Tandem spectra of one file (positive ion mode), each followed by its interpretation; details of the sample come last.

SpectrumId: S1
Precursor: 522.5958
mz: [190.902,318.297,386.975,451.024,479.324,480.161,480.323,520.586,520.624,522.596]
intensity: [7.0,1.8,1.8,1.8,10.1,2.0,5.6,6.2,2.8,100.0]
Ion formula probably C36H76N+. Retention 10.0 min.

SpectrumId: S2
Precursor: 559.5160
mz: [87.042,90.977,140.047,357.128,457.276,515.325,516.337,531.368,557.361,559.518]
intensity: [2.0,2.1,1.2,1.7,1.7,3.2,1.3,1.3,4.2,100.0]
Ion formula probably C34H68N2NaO2+. This ion alone may not settle the call. Retention 10.4 min.

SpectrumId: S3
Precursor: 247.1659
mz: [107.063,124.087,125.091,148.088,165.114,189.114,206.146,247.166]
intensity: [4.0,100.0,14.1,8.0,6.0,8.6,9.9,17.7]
ion: [null,"C6H10N3+",null,null,"C8H13N4+","C10H13N4+",null,"precursor"]
The ion is C12H19N6+. A better scan would help confirm this. Retention 9.9 min.

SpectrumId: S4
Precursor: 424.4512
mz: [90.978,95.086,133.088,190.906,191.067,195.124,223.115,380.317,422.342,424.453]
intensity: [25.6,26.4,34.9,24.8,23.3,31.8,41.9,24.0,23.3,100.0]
Ion formula probably C28H58NO+. A better scan would help confirm this. Much of the strong signal is not assigned to this ion. Retention 10.0 min.

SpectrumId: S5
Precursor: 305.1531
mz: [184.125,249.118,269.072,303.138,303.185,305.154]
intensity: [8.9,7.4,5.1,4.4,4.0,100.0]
[M+H]+ of C16H21ClN4, probably Mepiprazole, Cc1cc(CCN2CCN(c3cccc(Cl)c3)CC2)n[nH]1. Retention 10.3 min.

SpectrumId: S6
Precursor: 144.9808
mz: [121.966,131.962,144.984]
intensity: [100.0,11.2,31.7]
Likely inorganic or metal-containing ion. Retention 10.3 min.

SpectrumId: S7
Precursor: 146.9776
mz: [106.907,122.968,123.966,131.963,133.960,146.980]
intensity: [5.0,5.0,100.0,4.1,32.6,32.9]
Likely inorganic or metal-containing ion. Retention 10.1 min.

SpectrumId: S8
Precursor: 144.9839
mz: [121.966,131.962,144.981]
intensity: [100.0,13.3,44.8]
Likely inorganic or metal-containing ion. Retention 10.2 min.

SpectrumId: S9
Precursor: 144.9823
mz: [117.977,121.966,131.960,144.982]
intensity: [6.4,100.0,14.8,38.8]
Likely inorganic or metal-containing ion. Retention 10.3 min.

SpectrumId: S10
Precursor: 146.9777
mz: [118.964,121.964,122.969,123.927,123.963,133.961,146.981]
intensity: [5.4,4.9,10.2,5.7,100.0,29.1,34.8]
Likely inorganic or metal-containing ion. Retention 10.5 min.

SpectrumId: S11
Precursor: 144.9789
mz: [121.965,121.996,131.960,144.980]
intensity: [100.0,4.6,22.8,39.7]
Likely inorganic or metal-containing ion. Retention 10.4 min.

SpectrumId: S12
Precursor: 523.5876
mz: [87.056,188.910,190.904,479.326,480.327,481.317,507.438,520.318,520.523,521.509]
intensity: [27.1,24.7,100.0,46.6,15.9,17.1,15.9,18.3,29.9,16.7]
By mass alone: 87.056 C3H7N2O+. Retention 9.9 min.

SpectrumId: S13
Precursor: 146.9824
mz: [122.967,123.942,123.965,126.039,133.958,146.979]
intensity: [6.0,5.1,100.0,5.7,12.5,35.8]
Likely inorganic or metal-containing ion. Retention 10.5 min.

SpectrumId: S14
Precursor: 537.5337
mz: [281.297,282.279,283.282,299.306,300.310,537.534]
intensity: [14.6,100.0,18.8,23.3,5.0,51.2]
ion: [null,"C18H36NO+",null,"C18H39N2O+",null,"precursor"]
Likely formula C34H68N2O2 ([M+H]+, ion C34H69N2O2+). A better scan would help confirm this. Retention 10.4 min.
Chance of each structure for C34H68N2O2 [M+H]+: N-[2-(hexadecanoylamino)ethyl]hexadecanamide, CCCCCCCCCCCCCCCC(=O)NCCNC(=O)CCCCCCCCCCCCCCC: 45%; other: 55%

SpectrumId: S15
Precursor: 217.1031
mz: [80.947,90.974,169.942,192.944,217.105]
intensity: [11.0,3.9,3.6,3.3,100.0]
Likely inorganic or metal-containing ion. A better scan would help confirm this. Retention 10.4 min.

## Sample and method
Organism: Homo sapiens
Instrument: maXis
Preparation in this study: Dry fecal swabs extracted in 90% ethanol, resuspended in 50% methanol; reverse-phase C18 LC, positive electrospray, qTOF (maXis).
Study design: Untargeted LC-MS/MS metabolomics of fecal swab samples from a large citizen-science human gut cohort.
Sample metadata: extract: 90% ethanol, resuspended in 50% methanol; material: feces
Data set: AmericanGut3K dataset
